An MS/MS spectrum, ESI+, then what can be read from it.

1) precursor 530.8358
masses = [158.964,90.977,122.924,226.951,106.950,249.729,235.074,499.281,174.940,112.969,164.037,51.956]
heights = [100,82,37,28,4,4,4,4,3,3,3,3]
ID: Likely inorganic or metal-containing ion. Confidence 0.80. Elutes at 11.8 min.

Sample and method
Organism: Pan troglodytes
Acquired on: Q Exactive
Study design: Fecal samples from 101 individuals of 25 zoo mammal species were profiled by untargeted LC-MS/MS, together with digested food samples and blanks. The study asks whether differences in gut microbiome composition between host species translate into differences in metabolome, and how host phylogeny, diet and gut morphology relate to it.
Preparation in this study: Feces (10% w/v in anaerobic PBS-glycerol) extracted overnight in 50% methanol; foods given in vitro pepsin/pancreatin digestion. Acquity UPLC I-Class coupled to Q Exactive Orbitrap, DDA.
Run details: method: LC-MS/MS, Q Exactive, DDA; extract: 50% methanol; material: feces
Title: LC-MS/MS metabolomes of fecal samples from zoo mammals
